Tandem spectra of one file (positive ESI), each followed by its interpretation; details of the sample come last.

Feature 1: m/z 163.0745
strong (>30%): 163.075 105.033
Composition C10H11O2+; not identified further. This scan alone may not settle the call. (p = 0.98). RT 10.7 min.
Fragment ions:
105.033 C7H5O+ (C3H6O lost)
163.075 precursor

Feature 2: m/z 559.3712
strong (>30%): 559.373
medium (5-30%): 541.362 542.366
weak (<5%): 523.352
Tentative composition C32H51N2O6+. (p = 0.57). RT 10.6 min.
Fragment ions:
523.352 C32H47N2O4+ (2 H2O lost)
541.362 C32H49N2O5+ (H2O lost)
559.373 precursor
Structure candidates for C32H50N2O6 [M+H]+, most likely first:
CC1CC(C)CC(C)C(O)C(C#N)=CC=CCC(C2CCCC2C(=O)N2CCOCC2)OC(=O)CC(O)C(C)C1, p=12%
CC1(C)CC(C(CC(=O)O)NC(=O)CON=C2C=C3CCC4C(CCC5(C)C4CCC5(C)O)C3(C)CC2)CCO1, p=4%
none of these, p=84%

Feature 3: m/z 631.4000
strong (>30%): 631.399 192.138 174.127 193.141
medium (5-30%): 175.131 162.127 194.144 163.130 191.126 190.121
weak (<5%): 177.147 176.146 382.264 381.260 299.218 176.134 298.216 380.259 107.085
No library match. No formula scored well. Low-mass fragments fit 174.127 C12H16N+, 162.127 C11H16N+. RT 11.3 min.

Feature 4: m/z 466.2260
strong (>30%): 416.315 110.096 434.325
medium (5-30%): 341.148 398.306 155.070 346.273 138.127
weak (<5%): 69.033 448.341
Composition C20H36NO11+; not identified further. Another ion of the same compound would help confirm this. Much of the strong signal is not assigned to this ion. RT 10.9 min.

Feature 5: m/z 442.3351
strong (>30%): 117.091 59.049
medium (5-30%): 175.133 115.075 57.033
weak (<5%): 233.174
Likely PPG (7), CC(O)COC(C)COC(C)COC(C)COC(C)COC(C)COC(C)CO (C21H44O8, [M+NH4]+). Class: Organooxygen compounds. (p = 0.86). RT 11.0 min.
Fragment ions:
57.033 C3H5O+
59.049 C3H7O+
115.075 C6H11O2+
117.091 C6H13O2+
175.133 C9H19O3+
233.174 C12H25O4+
Structure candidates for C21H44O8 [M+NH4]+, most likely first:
PPG (7), CC(O)COC(C)COC(C)COC(C)COC(C)COC(C)COC(C)CO, p=86%
CC(O)COCC(C)OCC(C)OCC(C)OCC(C)OCC(C)OCC(C)O, p=3%
none of these, p=11%

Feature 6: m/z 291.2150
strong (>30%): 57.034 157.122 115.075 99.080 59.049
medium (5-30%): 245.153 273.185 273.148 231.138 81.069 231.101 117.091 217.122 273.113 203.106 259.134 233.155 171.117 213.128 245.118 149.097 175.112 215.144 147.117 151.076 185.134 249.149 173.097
Tentatively C=CCOCC(C)OCC(C)OCC(C)OCC(C)O or a related isomer (C15H30O5, [M+H]+). (p = 0.50). RT 11.4 min.
Fragment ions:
57.034 C3H5O+
59.049 C3H7O+
81.069 C6H9+
99.080 C6H11O+
115.075 C6H11O2+
117.091 C6H13O2+
157.122 C9H17O2+
175.112 C12H15O+
Structure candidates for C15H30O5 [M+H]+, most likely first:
C=CCOCC(C)OCC(C)OCC(C)OCC(C)O, p=37%
2-[2-[2-(2-prop-2-enoxypropoxy)propoxy]propoxy]propan-1-ol, C=CCOC(C)COC(C)COC(C)COC(C)CO, p=12%
none of these, p=51%

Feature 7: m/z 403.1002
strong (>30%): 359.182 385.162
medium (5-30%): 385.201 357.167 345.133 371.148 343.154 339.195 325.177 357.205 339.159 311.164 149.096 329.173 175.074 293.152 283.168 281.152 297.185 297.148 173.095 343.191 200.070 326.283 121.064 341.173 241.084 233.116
Tentative composition C20H19O9+. This scan alone may not settle the call. RT 10.8 min.

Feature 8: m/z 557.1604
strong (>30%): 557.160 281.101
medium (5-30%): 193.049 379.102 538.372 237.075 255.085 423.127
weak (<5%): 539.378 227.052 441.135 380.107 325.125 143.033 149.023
Tentative composition C26H30NaO12+. (p = 0.67). RT 11.3 min.
Fragment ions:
143.033 C6H7O4+
149.023 C8H5O3+
193.049 C10H9O4+
227.052 C8H12NaO6+
237.075 C12H13O5+
255.085 C12H15O6+
281.101 C14H17O6+
325.125 C14H22NaO7+
379.102 C18H19O9+
423.127 C20H23O10+
441.135 C18H26NaO11+
557.160 precursor
Structure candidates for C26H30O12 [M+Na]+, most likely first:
O=C(OCCOCCO)c1ccc(C(=O)OCCOC(=O)c2ccc(C(=O)OCCOCCO)cc2)cc1 (in silico), p=9%
O=C(OCCO)c1ccc(C(=O)OCCOCCOC(=O)c2ccc(C(=O)OCCOCCO)cc2)cc1 (in silico), p=7%
none of these, p=84%

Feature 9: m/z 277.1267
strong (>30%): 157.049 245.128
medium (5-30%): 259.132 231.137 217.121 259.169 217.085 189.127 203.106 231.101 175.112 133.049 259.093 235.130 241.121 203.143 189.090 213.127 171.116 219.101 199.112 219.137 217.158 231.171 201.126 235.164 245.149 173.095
[M+H]+ of C12H20O7; probably Triethyl citrate, CCOC(=O)CC(O)(CC(=O)OCC)C(=O)OCC or a near isomer. RT 10.8 min.

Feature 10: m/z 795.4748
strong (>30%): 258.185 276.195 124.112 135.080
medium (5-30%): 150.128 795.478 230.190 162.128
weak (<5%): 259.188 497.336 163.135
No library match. No formula scored well. Low-mass fragments fit 162.128 C11H16N+, 150.128 C10H16N+, 135.080 C9H11O+, 124.112 C8H14N+. RT 11.0 min.

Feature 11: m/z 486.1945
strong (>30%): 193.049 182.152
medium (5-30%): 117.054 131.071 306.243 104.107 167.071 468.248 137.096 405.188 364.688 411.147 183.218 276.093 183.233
Tentative composition C22H32NO11+. This scan alone may not settle the call. (p = 0.83). RT 10.9 min.
Fragment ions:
117.054 C5H9O3+
131.071 C6H11O3+
137.096 C9H13O+
182.152 C11H20NO+
193.049 C10H9O4+

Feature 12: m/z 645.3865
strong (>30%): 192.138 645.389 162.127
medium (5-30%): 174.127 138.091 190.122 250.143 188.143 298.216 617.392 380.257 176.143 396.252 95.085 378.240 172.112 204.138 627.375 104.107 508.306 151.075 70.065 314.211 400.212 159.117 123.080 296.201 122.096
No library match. Candidate ion formulas, none certain: C39H53N2O6+, score 0.64. Top candidate: [M+H]+ of C39H52N2O6. Under C39H53N2O6+: peaks explained: 617.392 C38H53N2O5+, 396.252 C25H34NO3+, 380.257 C25H34NO2+, 378.240 C25H32NO2+, 314.211 C20H28NO2+, 298.216 C20H28NO+, 296.201 C20H26NO+, 250.143 C14H20NO3+, 204.138 C13H18NO+, 192.138 C12H18NO+, 190.122 C12H16NO+, 188.143 C13H18N+, 176.143 C12H18N+, 174.127 C12H16N+, 172.112 C12H14N+, 162.127 C11H16N+, 159.117 C12H15+, 151.075 C9H11O2+, 138.091 C8H12NO+, 123.080 C8H11O+, 122.096 C8H12N+, 104.107 C5H14NO+, 95.085 C7H11+, 70.065 C4H8N+. Losses from the precursor: CO to 617.392. RT 10.9 min.

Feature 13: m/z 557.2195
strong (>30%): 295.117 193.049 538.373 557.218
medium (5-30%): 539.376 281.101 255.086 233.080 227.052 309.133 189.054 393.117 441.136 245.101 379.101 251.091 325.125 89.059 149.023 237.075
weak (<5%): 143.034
Tentative composition C26H37O13+. Another ion of the same compound would help confirm this. (p = 0.61). RT 11.5 min.
Fragment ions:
89.059 C4H9O2+
143.034 C6H7O4+
149.023 C8H5O3+
189.054 C11H9O3+
193.049 C10H9O4+
233.080 C13H13O4+
237.075 C12H13O5+
245.101 C11H17O6+
251.091 C13H15O5+
255.086 C12H15O6+
281.101 C14H17O6+
295.117 C15H19O6+
309.133 C16H21O6+
379.101 C18H19O9+
393.117 C19H21O9+
557.218 precursor

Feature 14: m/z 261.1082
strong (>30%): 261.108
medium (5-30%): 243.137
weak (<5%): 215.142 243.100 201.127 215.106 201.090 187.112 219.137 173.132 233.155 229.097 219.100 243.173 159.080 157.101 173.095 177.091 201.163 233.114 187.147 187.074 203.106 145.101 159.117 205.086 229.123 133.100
Likely formula C13H18O4 ([M+Na]+, ion C13H18NaO4+). RT 10.8 min.

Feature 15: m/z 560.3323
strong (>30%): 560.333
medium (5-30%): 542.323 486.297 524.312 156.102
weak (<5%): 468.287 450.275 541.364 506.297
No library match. No formula scored well. Losses from the precursor: H2O to 542.323, 2 H2O to 524.312. Low-mass fragments fit 156.102 C8H14NO2+. RT 11.2 min.

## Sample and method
Source given for the study: environmental samples
Instrument: LTQ Orbitrap Elite
Preparation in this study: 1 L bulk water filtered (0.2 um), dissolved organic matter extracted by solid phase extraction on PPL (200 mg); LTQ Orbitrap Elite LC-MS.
Extract: solid phase extraction, PPL 200 mg
Material: bulk seawater dissolved organic matter
Title: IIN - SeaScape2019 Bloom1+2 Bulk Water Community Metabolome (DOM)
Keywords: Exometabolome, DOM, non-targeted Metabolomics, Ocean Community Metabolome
